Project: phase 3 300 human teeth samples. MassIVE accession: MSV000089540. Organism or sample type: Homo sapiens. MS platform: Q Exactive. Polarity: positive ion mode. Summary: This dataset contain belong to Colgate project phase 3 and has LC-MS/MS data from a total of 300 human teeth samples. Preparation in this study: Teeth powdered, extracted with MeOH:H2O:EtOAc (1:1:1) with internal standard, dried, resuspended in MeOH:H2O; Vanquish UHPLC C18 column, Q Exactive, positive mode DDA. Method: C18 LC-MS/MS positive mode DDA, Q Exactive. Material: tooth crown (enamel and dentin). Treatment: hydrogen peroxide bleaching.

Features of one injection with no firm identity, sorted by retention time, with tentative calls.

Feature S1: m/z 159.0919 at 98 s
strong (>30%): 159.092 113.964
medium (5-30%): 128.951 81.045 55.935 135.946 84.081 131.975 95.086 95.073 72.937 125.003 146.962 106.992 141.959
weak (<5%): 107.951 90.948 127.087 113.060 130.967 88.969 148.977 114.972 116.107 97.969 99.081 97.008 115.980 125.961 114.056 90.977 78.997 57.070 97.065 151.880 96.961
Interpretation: Ion C10H11N2+, likely [M+H]+ of C10H10N2; structure open.

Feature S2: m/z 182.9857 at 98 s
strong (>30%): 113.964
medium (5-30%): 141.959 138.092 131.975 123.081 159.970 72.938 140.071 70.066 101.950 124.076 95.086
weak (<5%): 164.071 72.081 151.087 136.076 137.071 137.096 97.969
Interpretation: Likely iron adduct ion: FeC5H7N2O2+.

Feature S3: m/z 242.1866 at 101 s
strong (>30%): 129.103 [C6H13N2O+]
medium (5-30%): 86.097 [C5H12N+] 72.081 [C4H10N+] 98.060 [C5H8NO+] 197.129 [C10H17N2O2+] 126.055 [C6H8NO2+]
weak (<5%): 70.065 [C4H8N+] 130.106
Interpretation: Ion formula C12H24N3O2+; adduct and structure open. A better scan would help confirm this.
Possible structures (probability): isoleucyl-lysine, CCC(C)C(N)C(=O)NC(CCCCN)C(=O)O as [M+H-H2O]+ (8%); 3-(4-aminobutyl)-6-(2-methylpropyl)piperazine-2,5-dione, CC(C)CC1NC(=O)C(CCCCN)NC1=O as [M+H]+ (7%); other (85%)

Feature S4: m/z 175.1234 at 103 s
strong (>30%): 175.123 [C11H15N2+ (precursor)]
weak (<5%): 97.065 117.070 [C9H9+] 105.070 [C8H9+] 156.102 83.061 [C4H7N2+] 91.054 [C7H7+] 158.097 [C11H12N+] 106.992 111.081 80.879
Interpretation: Ion C11H15N2+, likely [M+H]+ of C11H14N2; structure open.

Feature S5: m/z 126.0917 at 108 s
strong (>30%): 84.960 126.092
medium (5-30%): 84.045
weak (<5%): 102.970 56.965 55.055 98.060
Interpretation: Ion formula C7H12NO+; adduct and structure open. A better scan would help confirm this. Some main peaks are unassigned, so the spectrum may be mixed.

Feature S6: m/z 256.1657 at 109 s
strong (>30%): 86.060 [C4H8NO+] 115.087 [C5H11N2O+] 70.065 [C4H8N+] 143.082 [C6H11N2O2+]
medium (5-30%): 149.060 [C9H9O2+] 171.077 [C7H11N2O3+] 143.119 [C7H15N2O+] 86.097 [C5H12N+] 116.071 [C5H10NO2+] 105.034 [C7H5O+] 142.087 [C7H12NO2+] 129.103 [C6H13N2O+]
weak (<5%): 256.167 [C12H22N3O3+ (precursor)] 72.081 [C4H10N+] 84.081 [C5H10N+] 155.082 [C7H11N2O2+] 68.050 163.075 89.060 57.070
Interpretation: Tentative composition C12H22N3O3+. Likely class: Carboxylic acids and derivatives.

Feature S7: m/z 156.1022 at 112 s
strong (>30%): 138.055 71.086 [C5H11+] 99.081 [C6H11O+] 156.102 [C8H14NO2+ (precursor)] 97.065 [C6H9O+] 128.107 [C7H14NO+]
medium (5-30%): 86.097 [C5H12N+] 138.092 [C8H12NO+] 99.044 [C5H7O2+] 95.086 [C7H11+] 96.045 [C5H6NO+] 102.092 [C5H12NO+] 111.080 [C7H11O+] 111.044 [C6H7O2+] 114.092 [C6H12NO+] 110.060 [C6H8NO+] 69.070 [C5H9+] 96.081 [C6H10N+] 109.101 72.045 [C3H6NO+] 110.097 [C7H12N+] 81.070 [C6H9+] 84.081 [C5H10N+] 139.076 [C8H11O2+] 93.070 [C7H9+] 125.060 [C7H9O2+] 83.049 [C5H7O+] 138.128 84.045 [C4H6NO+] 82.066 [C5H8N+] 106.143 55.055 [C4H7+]
weak (<5%): 70.066 [C4H8N+] 58.066 [C3H8N+]
Interpretation: Ion C8H14NO2+, likely [M+H]+ of C8H13NO2; structure open.

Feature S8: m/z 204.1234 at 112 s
strong (>30%): 160.112 70.066
medium (5-30%): 119.049 [C8H7O+] 91.054 [C7H7+] 132.081 68.050 188.107
weak (<5%): 110.068 161.116 159.104 170.090 117.070 143.086 190.124
Interpretation: Ion formula C9H18NO4+; adduct and structure open. A better scan would help confirm this.

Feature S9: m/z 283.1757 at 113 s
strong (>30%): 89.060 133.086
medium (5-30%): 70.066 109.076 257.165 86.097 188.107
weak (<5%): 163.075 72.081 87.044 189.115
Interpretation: Formula candidates: C13H23N4O3+ 0.62. Top candidate: [M+H]+ of C13H22N4O3. Under C13H23N4O3+: main product ions: 188.107 C12H14NO+, 163.075 C10H11O2+, 109.076 C6H9N2+, 86.097 C5H12N+, 70.066 C4H8N+. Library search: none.

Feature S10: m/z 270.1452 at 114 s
strong (>30%): 86.097 [C5H12N+] 129.103 [C6H13N2O+] 72.081 [C4H10N+] 225.124 [C11H17N2O3+] 112.039 [C5H6NO2+]
medium (5-30%): 140.035 [C6H6NO3+] 70.065 [C4H8N+] 114.055 [C5H8NO2+]
weak (<5%): 142.050 [C6H8NO3+] 86.060 [C4H8NO+] 130.050 84.045 157.061 130.106 127.087 112.076
Interpretation: Tentative composition C12H20N3O4+.

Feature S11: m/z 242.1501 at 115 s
strong (>30%): 86.097 [C5H12N+] 197.129 [C10H17N2O2+]
medium (5-30%): 84.045 [C4H6NO+] 141.066 [C6H9N2O2+] 129.066 [C5H9N2O2+]
weak (<5%): 198.133 225.123
Interpretation: Tentatively CC(C)CC1NC(=O)C(CCC(N)=O)NC1=O or a related isomer (C11H19N3O3, [M+H]+).
Possible structures for C11H19N3O3 [M+H]+ (probability): CC(C)CC1NC(=O)C(CCC(N)=O)NC1=O (51%); CC(C)CC(NC(=O)C1CCC(=O)N1)C(N)=O (14%); other (35%)

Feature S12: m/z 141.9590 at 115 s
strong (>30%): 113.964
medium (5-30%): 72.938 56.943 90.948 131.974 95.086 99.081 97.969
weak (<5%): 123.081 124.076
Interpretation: Likely iron adduct ion: FeC3H4NO2+.

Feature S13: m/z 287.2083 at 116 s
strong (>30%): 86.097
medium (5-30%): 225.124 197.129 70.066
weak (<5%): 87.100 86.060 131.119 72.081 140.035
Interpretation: By mass alone: 86.097 C5H12N+, 70.066 C4H8N+. Often a marker: 86.097 (leucine or isoleucine immonium); isomers are possible. Formula candidates: C13H27N4O3+ 0.33. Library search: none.

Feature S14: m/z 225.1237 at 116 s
strong (>30%): 86.097 [C5H12N+]
medium (5-30%): 86.060 [C4H8NO+] 114.055 [C5H8NO2+] 199.144 70.066 [C4H8N+] 87.100 123.081 [C8H11O+]
weak (<5%): 109.065 [C7H9O+] 181.134 [C10H17N2O+] 182.118 [C10H16NO2+] 153.139 [C9H17N2+] 114.092 [C6H12NO+] 149.060 [C9H9O2+] 168.102 84.045 74.097 68.050 84.081 136.112
Interpretation: Ion C11H17N2O3+, likely [M+H]+ of C11H16N2O3; structure open.

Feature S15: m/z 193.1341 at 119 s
strong (>30%): 81.034 [C5H5O+] 177.102 [C10H13N2O+] 122.060 [C7H8NO+] 149.107 [C9H13N2+]
medium (5-30%): 70.066 [C4H8N+] 150.092 [C9H12NO+] 164.118 136.076 [C8H10NO+] 115.087 [C5H11N2O+] 89.060 98.060 [C5H8NO+] 178.087 53.039 [C4H5+] 167.118 [C9H15N2O+] 125.071 [C6H9N2O+] 96.081 [C6H10N+] 153.103 [C8H13N2O+] 80.050 [C5H6N+] 178.123 108.081 [C7H10N+] 84.081 [C5H10N+] 177.139 138.067 164.071 135.080 [C9H11O+] 149.098 179.081 83.060 [C4H7N2+] 82.037 135.091 82.065 [C5H8N+]
weak (<5%): 154.980
Interpretation: Tentative composition C11H17N2O+.
